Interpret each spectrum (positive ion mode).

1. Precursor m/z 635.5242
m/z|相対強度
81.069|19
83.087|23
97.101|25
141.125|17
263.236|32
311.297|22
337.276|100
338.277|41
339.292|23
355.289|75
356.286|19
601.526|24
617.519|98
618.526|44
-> Tentative composition C39H71O6+. Another ion of the same compound would help confirm this. RT = 509 s.
Annotated peaks: 617.519 C39H69O5+ (loss of H2O); 339.292 C21H39O3+; 337.276 C21H37O3+; 311.297 C20H39O2+; 263.236 C18H31O+; 97.101 C7H13+; 83.087 C6H11+

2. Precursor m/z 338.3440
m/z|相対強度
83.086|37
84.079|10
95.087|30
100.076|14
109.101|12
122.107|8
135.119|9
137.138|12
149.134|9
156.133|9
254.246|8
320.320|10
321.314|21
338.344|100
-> The ion is C22H44NO+. A better scan would help confirm this. RT = 510 s

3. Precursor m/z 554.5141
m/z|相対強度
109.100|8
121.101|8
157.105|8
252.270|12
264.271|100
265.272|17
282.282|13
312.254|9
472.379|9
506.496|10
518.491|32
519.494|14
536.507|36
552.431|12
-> C34H68NO4+; most likely C34H67NO4 as [M+H]+. No structure assigned. RT = 510 s.
Annotated peaks: 536.507 C34H66NO3+ (loss of H2O); 506.496 C33H64NO2+ (loss of CH4O2); 312.254 C18H34NO3+; 264.271 C18H34N+; 252.270 C17H34N+; 121.101 C9H13+; 109.100 C8H13+

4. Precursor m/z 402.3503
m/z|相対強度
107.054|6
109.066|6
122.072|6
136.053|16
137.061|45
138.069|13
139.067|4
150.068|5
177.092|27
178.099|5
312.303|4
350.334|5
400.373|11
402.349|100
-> Small ions: 137.061 C8H9O2+, 109.066 C7H9O+. No confident formula. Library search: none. RT = 510 s

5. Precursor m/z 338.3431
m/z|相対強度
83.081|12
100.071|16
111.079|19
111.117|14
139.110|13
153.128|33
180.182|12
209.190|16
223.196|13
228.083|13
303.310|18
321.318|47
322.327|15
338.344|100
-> Tentative composition C22H44NO+. RT = 510 s

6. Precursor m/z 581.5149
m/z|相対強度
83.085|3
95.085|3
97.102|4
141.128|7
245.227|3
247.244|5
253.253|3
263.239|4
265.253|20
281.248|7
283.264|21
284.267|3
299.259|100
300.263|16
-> Tentative composition C36H69O5+. RT = 511 s.
Annotated peaks: 299.259 C18H35O3+; 283.264 C18H35O2+; 281.248 C18H33O2+; 265.253 C18H33O+; 247.244 C18H31+; 141.128 C9H17O+

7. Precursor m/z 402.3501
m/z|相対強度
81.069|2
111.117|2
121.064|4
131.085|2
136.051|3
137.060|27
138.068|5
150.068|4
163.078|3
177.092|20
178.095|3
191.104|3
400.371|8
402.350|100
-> Small ions: 131.085 C10H11+, 111.117 C8H15+. No confident formula. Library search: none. RT = 512 s

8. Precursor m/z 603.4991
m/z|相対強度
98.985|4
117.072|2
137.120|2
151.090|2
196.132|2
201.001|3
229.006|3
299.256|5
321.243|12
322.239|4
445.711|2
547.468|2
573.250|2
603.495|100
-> Tentative composition C36H68NaO5+. Another ion of the same compound would help confirm this. RT = 512 s

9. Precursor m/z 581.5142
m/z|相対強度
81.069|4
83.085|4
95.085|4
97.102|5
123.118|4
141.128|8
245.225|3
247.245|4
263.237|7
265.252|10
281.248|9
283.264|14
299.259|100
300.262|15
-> Tentative composition C36H69O5+. RT = 514 s.
Annotated peaks: 299.259 C18H35O3+; 283.264 C18H35O2+; 281.248 C18H33O2+; 265.252 C18H33O+; 263.237 C18H31O+; 141.128 C9H17O+; 97.102 C7H13+

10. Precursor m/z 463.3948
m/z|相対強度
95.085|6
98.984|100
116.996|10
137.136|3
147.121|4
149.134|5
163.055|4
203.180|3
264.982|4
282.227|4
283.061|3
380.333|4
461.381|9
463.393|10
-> Tentative composition C26H56O4P+. RT = 522 s.
Annotated peaks: 463.393 C26H56O4P+ (precursor); 149.134 C11H17+; 98.984 H4O4P+; 95.085 C7H11+

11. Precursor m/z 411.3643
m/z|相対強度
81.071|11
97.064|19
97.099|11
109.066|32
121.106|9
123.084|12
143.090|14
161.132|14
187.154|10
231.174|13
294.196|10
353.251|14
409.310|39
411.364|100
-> Tentative composition C29H47O+. A better scan would help confirm this. RT = 522 s

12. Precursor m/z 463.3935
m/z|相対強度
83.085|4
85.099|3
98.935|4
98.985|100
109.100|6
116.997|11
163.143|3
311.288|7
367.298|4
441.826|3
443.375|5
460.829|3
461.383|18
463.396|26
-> Tentative composition C26H56O4P+. A better scan would help confirm this. RT = 523 s.
Annotated peaks: 463.396 C26H56O4P+ (precursor); 98.985 H4O4P+

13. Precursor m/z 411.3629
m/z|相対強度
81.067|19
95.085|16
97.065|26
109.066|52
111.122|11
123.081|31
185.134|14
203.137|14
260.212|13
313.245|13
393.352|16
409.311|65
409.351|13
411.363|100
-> Tentative composition C29H47O+. RT = 524 s

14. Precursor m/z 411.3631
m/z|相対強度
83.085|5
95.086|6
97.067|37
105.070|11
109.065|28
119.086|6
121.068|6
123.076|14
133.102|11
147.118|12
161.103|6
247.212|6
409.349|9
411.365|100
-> Tentative composition C29H47O+. RT = 525 s

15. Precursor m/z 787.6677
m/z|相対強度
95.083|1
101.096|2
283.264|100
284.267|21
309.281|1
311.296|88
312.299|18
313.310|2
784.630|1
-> Tentatively CCCCCCCCCCCCCCCCCC(=O)OCCOCCOCCOCCOCCOCCOC(=O)CCCCCCCCCCCCCCC or a related isomer (C46H90O9, [M+H]+). RT = 525 s.
Annotated peaks: 311.296 C20H39O2+; 283.264 C18H35O2+
Ranked candidates for C46H90O9 [M+H]+: CCCCCCCCCCCCCCCCCC(=O)OCCOCCOCCOCCOCCOCCOC(=O)CCCCCCCCCCCCCCC (0.65); other (0.35)

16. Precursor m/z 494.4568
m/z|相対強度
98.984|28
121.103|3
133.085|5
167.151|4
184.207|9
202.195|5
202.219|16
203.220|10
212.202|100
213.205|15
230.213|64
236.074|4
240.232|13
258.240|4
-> Ranked ion formulas (unconfirmed): C31H60NO3+ (42% of fragment height). Assuming C31H60NO3+: fragment formulas: 240.232 C15H30NO+, 230.213 C13H28NO2+, 212.202 C13H26NO+, 184.207 C12H26N+. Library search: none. RT = 525 s

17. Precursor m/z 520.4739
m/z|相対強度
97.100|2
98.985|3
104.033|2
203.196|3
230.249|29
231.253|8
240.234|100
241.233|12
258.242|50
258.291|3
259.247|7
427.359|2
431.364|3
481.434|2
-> Tentative composition C33H62NO3+. RT = 525 s.
Annotated peaks: 258.242 C15H32NO2+; 240.234 C15H30NO+; 230.249 C14H32NO+

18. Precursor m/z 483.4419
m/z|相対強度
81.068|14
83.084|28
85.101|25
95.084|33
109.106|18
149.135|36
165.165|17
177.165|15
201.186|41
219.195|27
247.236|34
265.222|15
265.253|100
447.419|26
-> C30H59O4+; most likely C30H58O4 as [M+H]+. No structure assigned. RT = 526 s

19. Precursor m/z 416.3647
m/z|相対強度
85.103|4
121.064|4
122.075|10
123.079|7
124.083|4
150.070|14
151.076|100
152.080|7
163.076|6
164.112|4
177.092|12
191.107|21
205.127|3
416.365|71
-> Small ions: 151.076 C9H11O2+. Ranked ion formulas (unconfirmed): C24H51NO2P+ (47% of fragment height). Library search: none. RT = 526 s

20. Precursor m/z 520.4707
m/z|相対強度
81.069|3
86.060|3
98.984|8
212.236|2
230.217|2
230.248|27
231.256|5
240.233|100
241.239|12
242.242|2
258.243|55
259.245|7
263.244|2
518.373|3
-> Tentative composition C33H62NO3+. RT = 526 s.
Annotated peaks: 258.243 C15H32NO2+; 240.233 C15H30NO+; 230.248 C14H32NO+

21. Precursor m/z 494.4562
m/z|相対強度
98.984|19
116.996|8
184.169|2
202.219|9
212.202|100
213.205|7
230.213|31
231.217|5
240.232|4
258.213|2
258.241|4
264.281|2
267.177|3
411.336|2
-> Ranked ion formulas (unconfirmed): C31H60NO3+ (45% of fragment height). Assuming C31H60NO3+: fragments: 230.213 C13H28NO2+, 212.202 C13H26NO+. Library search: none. RT = 527 s

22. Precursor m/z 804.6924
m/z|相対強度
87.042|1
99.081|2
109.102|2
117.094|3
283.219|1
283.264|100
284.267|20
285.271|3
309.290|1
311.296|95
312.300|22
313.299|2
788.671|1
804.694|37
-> [M+NH4]+ of C46H90O9; probably CCCCCCCCCCCCCCCCCC(=O)OCCOCCOCCOCCOCCOCCOC(=O)CCCCCCCCCCCCCCC or a near isomer. RT = 527 s.
Annotated peaks: 804.694 C46H94NO9+ (precursor); 311.296 C20H39O2+; 283.264 C18H35O2+
Ranked candidates for C46H90O9 [M+NH4]+: CCCCCCCCCCCCCCCCCC(=O)OCCOCCOCCOCCOCCOCCOC(=O)CCCCCCCCCCCCCCC (0.73); other (0.27)

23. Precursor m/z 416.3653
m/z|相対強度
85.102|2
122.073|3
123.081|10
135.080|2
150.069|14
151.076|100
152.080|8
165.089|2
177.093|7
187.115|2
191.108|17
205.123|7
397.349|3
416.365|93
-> Small ions: 123.081 C8H11O+. Ranked ion formulas (unconfirmed): C24H51NO2P+ (65% of fragment height). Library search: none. RT = 529 s

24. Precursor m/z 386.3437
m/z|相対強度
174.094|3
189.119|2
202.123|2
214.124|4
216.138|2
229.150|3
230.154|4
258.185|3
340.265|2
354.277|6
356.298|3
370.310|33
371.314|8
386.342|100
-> Tentative composition C26H44NO+. A better scan would help confirm this. RT = 529 s.
Annotated peaks: 386.342 C26H44NO+ (precursor); 370.310 C25H40NO+ (loss of CH4); 258.185 C17H24NO+; 230.154 C15H20NO+; 216.138 C14H18NO+; 202.123 C13H16NO+

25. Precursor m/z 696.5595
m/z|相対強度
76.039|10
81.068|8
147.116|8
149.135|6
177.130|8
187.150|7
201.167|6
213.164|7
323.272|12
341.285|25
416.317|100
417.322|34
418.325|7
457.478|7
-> [M+H]+ of C44H73NO5; probably CCCCCC=CCC=CCCCCCCCC(=O)OC1CCC2(C)C(CCC3C2CCC2(C)C(C(C)CCC(=O)NCC(=O)O)CCC32)C1 or a near isomer. Likely class: Steroids and steroid derivatives. RT = 532 s.
Annotated peaks: 457.478 C33H61+; 416.317 C26H42NO3+; 341.285 C24H37O+; 323.272 C24H35+; 213.164 C16H21+; 187.150 C14H19+; 76.039 C2H6NO2+
Ranked candidates for C44H73NO5 [M+H]+: CCCCCC=CCC=CCCCCCCCC(=O)OC1CCC2(C)C(CCC3C2CCC2(C)C(C(C)CCC(=O)NCC(=O)O)CCC32)C1 (0.71); other (0.29)

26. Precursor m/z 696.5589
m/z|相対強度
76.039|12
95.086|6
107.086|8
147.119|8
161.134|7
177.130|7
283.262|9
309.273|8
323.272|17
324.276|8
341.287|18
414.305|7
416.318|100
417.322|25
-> Tentative composition C44H74NO5+. A better scan would help confirm this. RT = 533 s.
Annotated peaks: 416.318 C26H42NO3+; 323.272 C24H35+; 283.262 C18H35O2+; 107.086 C8H11+; 95.086 C7H11+; 76.039 C2H6NO2+
Ranked candidates for C44H73NO5 [M+H]+: CCCCCC=CCC=CCCCCCCCC(=O)OC1CCC2(C)C(CCC3C2CCC2(C)C(C(C)CCC(=O)NCC(=O)O)CCC32)C1 (0.11); other (0.89)

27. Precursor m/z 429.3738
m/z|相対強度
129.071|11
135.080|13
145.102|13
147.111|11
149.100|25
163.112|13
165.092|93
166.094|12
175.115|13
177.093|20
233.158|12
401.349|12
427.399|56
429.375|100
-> The ion is C29H49O2+. RT = 535 s

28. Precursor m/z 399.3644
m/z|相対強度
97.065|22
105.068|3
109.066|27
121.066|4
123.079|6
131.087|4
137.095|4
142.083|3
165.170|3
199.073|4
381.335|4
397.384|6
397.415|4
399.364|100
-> The ion is C28H47O+. Likely class: Steroids and steroid derivatives. A better scan would help confirm this. RT = 535 s.
Annotated peaks: 399.364 C28H47O+ (precursor); 121.066 C8H9O+; 109.066 C7H9O+; 97.065 C6H9O+
Ranked candidates for C28H46O [M+H]+: CCC(C)CCCC(C)C1CCC2C3CCC4=CC(=O)CCC4(C)C3CCC12C (0.28); CC(C)CCCC(C)C1CCC2C3C(C)CC4=CC(=O)CCC4(C)C3CCC12C (0.05); campest-4-en-3-one, CC(C)C(C)CCC(C)C1CCC2C3CCC4=CC(=O)CCC4(C)C3CCC12C (0.05); CCC(CCCC(C)C)C1CCC2C3CCC4=CC(=O)CCC4(C)C3CCC12C (0.03); CC(C)C(C)CCC(C)C1CCC2C3CCC4=CC(O)=CCC4(C)C3CCC12C (0.03); other (0.56)

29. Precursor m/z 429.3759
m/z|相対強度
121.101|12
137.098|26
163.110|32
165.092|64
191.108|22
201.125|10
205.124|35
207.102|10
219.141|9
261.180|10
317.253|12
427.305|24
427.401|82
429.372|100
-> The ion is C29H49O2+. A better scan would help confirm this. RT = 535 s

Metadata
Source: Homo sapiens
Mass spectrometer: maXis
Material: feces (swab extract)
Extract: 90% ethanol
Method: RP C18 LC-MS/MS positive, maXis qTOF
Study: AMG 500 antibiotics 09222016
Keywords: Fecal, American Gut, antibiotic
